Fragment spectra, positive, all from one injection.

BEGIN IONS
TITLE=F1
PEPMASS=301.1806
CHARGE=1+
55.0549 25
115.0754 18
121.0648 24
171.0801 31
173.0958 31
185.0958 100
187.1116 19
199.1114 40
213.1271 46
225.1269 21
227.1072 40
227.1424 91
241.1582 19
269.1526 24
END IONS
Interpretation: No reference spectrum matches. No confident formula. By mass alone: 121.0648 C8H9O+, 115.0754 C6H11O2+. It comes off at 5.8 min.

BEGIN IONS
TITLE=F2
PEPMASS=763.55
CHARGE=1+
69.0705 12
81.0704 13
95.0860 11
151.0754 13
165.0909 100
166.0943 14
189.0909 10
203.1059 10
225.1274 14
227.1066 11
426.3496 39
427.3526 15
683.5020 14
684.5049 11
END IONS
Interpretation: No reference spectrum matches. No confident formula. By mass alone: 95.0860 C7H11+, 81.0704 C6H9+, 69.0705 C5H9+. It comes off at 9.1 min.

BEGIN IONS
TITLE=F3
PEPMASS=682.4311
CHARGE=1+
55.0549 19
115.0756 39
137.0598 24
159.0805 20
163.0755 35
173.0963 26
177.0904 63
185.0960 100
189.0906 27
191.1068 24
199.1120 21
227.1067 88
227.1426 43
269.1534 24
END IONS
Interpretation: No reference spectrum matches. No confident formula. By mass alone: 115.0756 C6H11O2+. It comes off at 5.8 min.

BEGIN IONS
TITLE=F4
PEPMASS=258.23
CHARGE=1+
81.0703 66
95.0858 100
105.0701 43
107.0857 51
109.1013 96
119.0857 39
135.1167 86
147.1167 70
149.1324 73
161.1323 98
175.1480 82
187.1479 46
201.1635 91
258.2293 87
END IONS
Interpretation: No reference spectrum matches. No confident formula. It comes off at 6.1 min.

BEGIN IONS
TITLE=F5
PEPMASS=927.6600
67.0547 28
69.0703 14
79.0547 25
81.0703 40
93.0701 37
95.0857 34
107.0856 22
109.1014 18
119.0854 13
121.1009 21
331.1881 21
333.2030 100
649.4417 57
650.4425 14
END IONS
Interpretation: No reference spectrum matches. No confident formula. By mass alone: 119.0854 C9H11+, 109.1014 C8H13+, 107.0856 C8H11+, 95.0857 C7H11+, 93.0701 C7H9+, 81.0703 C6H9+, 79.0547 C6H7+, 69.0703 C5H9+, 67.0547 C5H7+. It comes off at 10.2 min.

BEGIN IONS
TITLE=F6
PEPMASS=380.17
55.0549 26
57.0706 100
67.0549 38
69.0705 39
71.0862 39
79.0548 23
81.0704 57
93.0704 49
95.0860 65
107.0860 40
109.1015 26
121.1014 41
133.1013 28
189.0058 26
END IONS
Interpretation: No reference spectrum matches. No confident formula. By mass alone: 109.1015 C8H13+, 107.0860 C8H11+, 95.0860 C7H11+, 93.0704 C7H9+, 81.0704 C6H9+, 79.0548 C6H7+. It comes off at 6.5 min.

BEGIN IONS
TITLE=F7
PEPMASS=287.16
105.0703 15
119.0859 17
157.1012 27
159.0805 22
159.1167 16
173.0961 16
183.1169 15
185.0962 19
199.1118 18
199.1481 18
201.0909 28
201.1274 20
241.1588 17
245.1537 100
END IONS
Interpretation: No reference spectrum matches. No confident formula. By mass alone: 159.1167 C12H15+, 119.0859 C9H11+, 105.0703 C8H9+. It comes off at 5.7 min.

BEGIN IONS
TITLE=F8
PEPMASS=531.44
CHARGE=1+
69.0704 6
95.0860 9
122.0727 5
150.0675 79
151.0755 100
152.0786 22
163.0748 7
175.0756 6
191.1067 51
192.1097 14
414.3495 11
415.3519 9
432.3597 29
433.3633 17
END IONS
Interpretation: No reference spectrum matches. No confident formula. By mass alone: 95.0860 C7H11+, 69.0704 C5H9+. It comes off at 9.3 min.

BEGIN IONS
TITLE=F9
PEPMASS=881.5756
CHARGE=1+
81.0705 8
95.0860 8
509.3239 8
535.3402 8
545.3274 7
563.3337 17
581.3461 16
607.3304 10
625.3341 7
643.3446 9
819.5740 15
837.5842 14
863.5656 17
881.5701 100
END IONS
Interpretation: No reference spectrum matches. No confident formula. By mass alone: 95.0860 C7H11+. It comes off at 10.0 min.

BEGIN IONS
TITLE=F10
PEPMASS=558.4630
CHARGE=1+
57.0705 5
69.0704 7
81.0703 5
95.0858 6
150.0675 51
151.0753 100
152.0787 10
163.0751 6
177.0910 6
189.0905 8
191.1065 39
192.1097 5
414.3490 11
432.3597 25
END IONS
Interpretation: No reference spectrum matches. No confident formula. By mass alone: 95.0858 C7H11+, 81.0703 C6H9+, 69.0704 C5H9+. It comes off at 9.8 min.

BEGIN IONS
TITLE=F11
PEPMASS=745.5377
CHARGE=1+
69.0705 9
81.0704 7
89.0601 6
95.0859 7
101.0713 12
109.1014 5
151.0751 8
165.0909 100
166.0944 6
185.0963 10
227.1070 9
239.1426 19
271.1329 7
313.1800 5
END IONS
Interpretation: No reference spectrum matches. No confident formula. By mass alone: 109.1014 C8H13+, 101.0713 C4H9N2O+, 95.0859 C7H11+, 89.0601 C4H9O2+, 81.0704 C6H9+. It comes off at 9.1 min.

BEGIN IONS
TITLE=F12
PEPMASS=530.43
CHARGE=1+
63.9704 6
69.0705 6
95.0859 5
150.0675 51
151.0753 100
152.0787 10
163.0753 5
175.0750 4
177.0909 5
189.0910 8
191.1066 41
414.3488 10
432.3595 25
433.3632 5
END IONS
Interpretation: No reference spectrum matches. No confident formula. By mass alone: 95.0859 C7H11+, 69.0705 C5H9+. It comes off at 9.3 min.

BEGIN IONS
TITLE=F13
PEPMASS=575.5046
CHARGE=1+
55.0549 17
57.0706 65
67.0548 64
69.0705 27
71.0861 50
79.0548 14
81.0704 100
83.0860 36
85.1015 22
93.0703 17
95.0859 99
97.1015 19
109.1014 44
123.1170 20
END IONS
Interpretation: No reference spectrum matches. No confident formula. By mass alone: 123.1170 C9H15+, 109.1014 C8H13+, 97.1015 C7H13+, 95.0859 C7H11+, 93.0703 C7H9+, 85.1015 C6H13+, 83.0860 C6H11+, 81.0704 C6H9+, 79.0548 C6H7+, 71.0861 C5H11+, 67.0548 C5H7+. It comes off at 10.6 min.

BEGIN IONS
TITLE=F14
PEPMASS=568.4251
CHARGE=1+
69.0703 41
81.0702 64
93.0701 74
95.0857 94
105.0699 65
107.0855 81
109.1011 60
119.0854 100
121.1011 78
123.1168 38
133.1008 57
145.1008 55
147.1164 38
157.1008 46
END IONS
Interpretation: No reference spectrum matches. No confident formula. By mass alone: 123.1168 C9H15+, 119.0854 C9H11+, 109.1011 C8H13+, 107.0855 C8H11+, 105.0699 C8H9+, 95.0857 C7H11+, 93.0701 C7H9+, 81.0702 C6H9+, 69.0703 C5H9+. It comes off at 10.0 min.

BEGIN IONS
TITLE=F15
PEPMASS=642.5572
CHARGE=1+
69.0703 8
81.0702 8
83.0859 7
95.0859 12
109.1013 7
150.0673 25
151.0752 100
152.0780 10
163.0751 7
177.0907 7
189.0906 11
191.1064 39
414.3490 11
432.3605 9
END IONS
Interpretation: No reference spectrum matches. No confident formula. By mass alone: 109.1013 C8H13+, 95.0859 C7H11+, 83.0859 C6H11+, 81.0702 C6H9+, 69.0703 C5H9+. It comes off at 9.2 min.

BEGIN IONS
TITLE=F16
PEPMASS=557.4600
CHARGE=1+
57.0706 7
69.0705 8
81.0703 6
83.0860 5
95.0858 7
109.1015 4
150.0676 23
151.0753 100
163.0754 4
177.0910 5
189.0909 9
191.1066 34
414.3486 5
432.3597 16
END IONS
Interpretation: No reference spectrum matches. No confident formula. By mass alone: 95.0858 C7H11+, 83.0860 C6H11+, 81.0703 C6H9+. It comes off at 9.8 min.

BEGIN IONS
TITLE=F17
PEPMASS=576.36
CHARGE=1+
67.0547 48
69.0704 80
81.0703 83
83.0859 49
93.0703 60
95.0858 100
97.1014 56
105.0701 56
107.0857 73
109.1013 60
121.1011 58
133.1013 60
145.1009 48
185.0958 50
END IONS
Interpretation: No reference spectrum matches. No confident formula. By mass alone: 145.1009 C11H13+, 109.1013 C8H13+, 107.0857 C8H11+, 105.0701 C8H9+, 97.1014 C7H13+, 95.0858 C7H11+, 93.0703 C7H9+, 83.0859 C6H11+, 81.0703 C6H9+, 69.0704 C5H9+, 67.0547 C5H7+. It comes off at 7.7 min.

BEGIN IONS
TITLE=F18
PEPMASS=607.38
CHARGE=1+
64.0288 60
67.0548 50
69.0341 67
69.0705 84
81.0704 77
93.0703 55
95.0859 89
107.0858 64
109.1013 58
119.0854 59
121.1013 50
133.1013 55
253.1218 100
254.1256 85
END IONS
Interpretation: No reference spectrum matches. No confident formula. By mass alone: 119.0854 C9H11+, 109.1013 C8H13+, 107.0858 C8H11+, 95.0859 C7H11+, 93.0703 C7H9+, 81.0704 C6H9+, 69.0341 C4H5O+, 67.0548 C5H7+. It comes off at 7.2 min.

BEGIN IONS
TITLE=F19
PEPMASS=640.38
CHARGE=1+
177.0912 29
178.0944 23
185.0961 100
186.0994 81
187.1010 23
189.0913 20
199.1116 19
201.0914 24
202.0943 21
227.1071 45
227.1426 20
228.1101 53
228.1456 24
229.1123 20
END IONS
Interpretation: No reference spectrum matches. No confident formula. It comes off at 5.8 min.

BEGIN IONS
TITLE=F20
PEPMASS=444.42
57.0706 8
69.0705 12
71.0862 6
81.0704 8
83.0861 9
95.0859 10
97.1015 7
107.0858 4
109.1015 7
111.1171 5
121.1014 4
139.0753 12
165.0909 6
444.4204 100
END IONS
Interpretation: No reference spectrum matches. No confident formula. By mass alone: 111.1171 C8H15+, 109.1015 C8H13+, 107.0858 C8H11+, 97.1015 C7H13+, 95.0859 C7H11+, 83.0861 C6H11+, 81.0704 C6H9+. It comes off at 9.1 min.

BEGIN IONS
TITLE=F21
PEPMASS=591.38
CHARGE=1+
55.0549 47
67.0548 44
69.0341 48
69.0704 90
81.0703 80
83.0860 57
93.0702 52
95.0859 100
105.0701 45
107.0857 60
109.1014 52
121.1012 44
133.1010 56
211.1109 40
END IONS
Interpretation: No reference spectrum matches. No confident formula. By mass alone: 109.1014 C8H13+, 107.0857 C8H11+, 105.0701 C8H9+, 95.0859 C7H11+, 93.0702 C7H9+, 83.0860 C6H11+, 81.0703 C6H9+, 69.0704 C5H9+, 69.0341 C4H5O+, 67.0548 C5H7+. It comes off at 8.0 min.

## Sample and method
Species: Euphorbiaceae
Mass spectrometer: Q-Exactive Plus
Preparation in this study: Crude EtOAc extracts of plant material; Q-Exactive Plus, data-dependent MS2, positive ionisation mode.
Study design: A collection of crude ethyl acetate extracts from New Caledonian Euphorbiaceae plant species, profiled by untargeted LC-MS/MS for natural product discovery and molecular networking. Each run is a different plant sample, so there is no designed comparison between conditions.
Setting: New Caledonia
Material: plant crude extract
Extract: ethyl acetate
Method: Q-Exactive Plus, ddMS2, positive mode
Project: New Caledonian Euphorbiaceae part1
Repository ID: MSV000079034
